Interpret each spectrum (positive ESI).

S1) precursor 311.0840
strong (>30%): 311.0818 [precursor] 293.2110 275.2001 125.0963 [C8H13O+] 123.0807 [C8H11O+] 107.0859 [C8H11+] 95.0860 [C7H11+] 93.0703 [C7H9+] 81.0704 [C6H9+] 67.0549 [C5H7+]
-> [M+H]+ of C12H14N4O4S; probably Sulfadimethoxine, COc1cc(NS(=O)(=O)c2ccc(N)cc2)nc(OC)n1 or a near isomer. A better scan would help confirm this. (p = 0.72). Observed at 4.0 min.
Chance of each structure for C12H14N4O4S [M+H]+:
- 0.31 Sulfadimethoxine, COc1cc(NS(=O)(=O)c2ccc(N)cc2)nc(OC)n1
- 0.06 Sulfadoxine, COc1ncnc(NS(=O)(=O)c2ccc(N)cc2)c1OC
- 0.05 sulphamoprine, COc1cc(OC)nc(NS(=O)(=O)c2ccc(N)cc2)n1
- 0.58 none of these

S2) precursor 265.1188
strong (>30%): 217.0858 205.0859 [C12H13O3+ (loss of CH4N2O)] 190.0624 [C11H10O3+•] 173.0597 [C11H9O2+ (loss of C2H8N2O2)] 145.0648 [C10H9O+] 117.0701 [C9H9+]
medium (5-30%): 247.1325 203.0704 [C12H11O3+ (loss of CH6N2O)] 156.0569 [C11H8O+•] 115.0545 [C9H7+]
-> Likely formula C13H16N2O4 ([M+H]+, ion C13H17N2O4+). (p = 0.75). Observed at 4.0 min.

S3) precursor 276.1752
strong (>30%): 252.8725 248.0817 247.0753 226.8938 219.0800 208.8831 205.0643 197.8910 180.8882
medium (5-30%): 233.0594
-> Best ion formula, uncertain: C20H22N+. A better scan would help confirm this. Some main peaks are unassigned, so the spectrum may be mixed. Observed at 4.0 min.

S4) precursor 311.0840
strong (>30%): 311.0822 [precursor] 293.2112 275.2002 125.0962 [C8H13O+] 123.0806 [C8H11O+] 107.0859 [C8H11+] 95.0860 [C7H11+] 93.0703 [C7H9+] 81.0704 [C6H9+] 67.0549 [C5H7+]
-> Best ion formula, uncertain: C12H15N4O4S+. A better scan would help confirm this. (p = 0.76). Observed at 4.0 min.

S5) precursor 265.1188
strong (>30%): 217.0859 205.0860 [C12H13O3+ (loss of CH4N2O)] 190.0626 [C11H10O3+•] 173.0598 [C11H9O2+ (loss of C2H8N2O2)] 145.0649 [C10H9O+] 117.0702 [C9H9+]
medium (5-30%): 203.0704 [C12H11O3+ (loss of CH6N2O)] 156.0570 [C11H8O+•] 155.0604 [C10H7N2+] 115.0545 [C9H7+]
-> Likely formula C13H16N2O4 ([M+H]+, ion C13H17N2O4+). (p = 0.76). Observed at 4.0 min.

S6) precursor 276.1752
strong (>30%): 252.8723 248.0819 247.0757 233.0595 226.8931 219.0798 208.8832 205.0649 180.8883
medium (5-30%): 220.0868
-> Best ion formula, uncertain: C20H22N+. A better scan would help confirm this. Some main peaks are unassigned, so the spectrum may be mixed. Observed at 4.0 min.

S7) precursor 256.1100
strong (>30%): 112.0760 [C6H10NO+]
medium (5-30%): 241.0499 213.0545 [C10H12ClNO2+•] 210.0671 [C11H13ClNO+ (loss of C2H6O)] 167.0851 167.0495 [C9H10ClN+•] 95.0863 [C7H11+] 81.0704 [C6H9+] 69.0342 [C4H5O+] 55.0550 [C4H7+]
-> Best ion formula, uncertain: C13H19ClNO2+. This spectrum alone may not be enough to confirm it. (p = 0.60). Observed at 4.0 min.
Chance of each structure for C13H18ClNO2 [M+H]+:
- 0.20 Radafaxine, CC1NC(C)(C)COC1(O)c1cccc(Cl)c1
- 0.03 hydroxybupropion, CC(NC(C)(C)CO)C(=O)c1cccc(Cl)c1
- 0.03 2-(4-chlorophenyl)-3,5,5-trimethylmorpholin-2-ol, CC1NC(C)(C)COC1(O)c1ccc(Cl)cc1
- 0.74 none of these

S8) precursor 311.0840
strong (>30%): 311.0821 [precursor] 293.2107 275.2003 125.0962 [C8H13O+] 123.0806 [C8H11O+] 107.0859 [C8H11+] 95.0860 [C7H11+] 93.0703 [C7H9+] 81.0704 [C6H9+] 67.0549 [C5H7+]
-> Best ion formula, uncertain: C12H15N4O4S+. A better scan would help confirm this. (p = 0.84). Observed at 4.0 min.

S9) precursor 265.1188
strong (>30%): 217.0859 205.0860 [C12H13O3+ (loss of CH4N2O)] 190.0625 [C11H10O3+•] 173.0598 [C11H9O2+ (loss of C2H8N2O2)] 145.0649 [C10H9O+] 117.0701 [C9H9+]
medium (5-30%): 203.0704 [C12H11O3+ (loss of CH6N2O)] 156.0570 [C11H8O+•] 155.0604 [C10H7N2+] 115.0545 [C9H7+]
-> Likely formula C13H16N2O4 ([M+H]+, ion C13H17N2O4+). (p = 0.76). Observed at 4.0 min.

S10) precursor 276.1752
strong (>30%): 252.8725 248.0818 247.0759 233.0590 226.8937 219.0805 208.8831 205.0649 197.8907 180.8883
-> Best ion formula, uncertain: C20H22N+. A better scan would help confirm this. Observed at 4.0 min.

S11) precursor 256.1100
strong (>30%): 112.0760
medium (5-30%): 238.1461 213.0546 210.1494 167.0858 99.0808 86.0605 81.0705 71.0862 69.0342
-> By mass alone: 86.0605 C4H8NO+, 81.0705 C6H9+, 71.0862 C5H11+, 69.0342 C4H5O+. Candidate ion formulas, none certain: C13H19ClNO2+ (score 0.14, explains 77%). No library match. Observed at 4.0 min.

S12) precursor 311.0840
strong (>30%): 311.0827 [precursor] 293.2112 275.2008 125.0962 [C8H13O+] 123.0808 [C8H11O+] 107.0859 [C8H11+] 95.0860 [C7H11+] 93.0703 [C7H9+] 81.0704 [C6H9+] 67.0549 [C5H7+]
-> Best ion formula, uncertain: C12H15N4O4S+. A better scan would help confirm this. (p = 0.81). Observed at 4.0 min.

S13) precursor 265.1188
strong (>30%): 217.0859 205.0860 [C12H13O3+ (loss of CH4N2O)] 190.0625 [C11H10O3+•] 173.0598 [C11H9O2+ (loss of C2H8N2O2)] 145.0649 [C10H9O+] 117.0701 [C9H9+]
medium (5-30%): 203.0703 [C12H11O3+ (loss of CH6N2O)] 156.0570 [C11H8O+•] 155.0604 [C10H7N2+] 115.0545 [C9H7+]
-> Likely formula C13H16N2O4 ([M+H]+, ion C13H17N2O4+). (p = 0.76). Observed at 4.0 min.

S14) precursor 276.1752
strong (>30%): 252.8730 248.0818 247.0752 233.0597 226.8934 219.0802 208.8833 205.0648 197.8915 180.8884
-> Best ion formula, uncertain: C20H22N+. A better scan would help confirm this. Some main peaks are unassigned, so the spectrum may be mixed. Observed at 4.0 min.

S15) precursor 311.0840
strong (>30%): 311.0828 [precursor] 293.2111 275.2007 225.1121 [C10H15N3O3+•] 125.0963 [C8H13O+] 107.0859 [C8H11+] 95.0860 [C7H11+] 93.0704 [C7H9+] 81.0705 [C6H9+] 67.0549 [C5H7+]
-> Best ion formula, uncertain: C12H15N4O4S+. A better scan would help confirm this. (p = 0.85). Observed at 4.0 min.

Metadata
Source given for the study: chemicals
Mass spectrometer: Q Exactive Plus
Dose: 0.05 uM
Time: 45 min
Material: hydroxybupropion
Setting: Metal surface
Title: Swabbing Project Massive Documents data
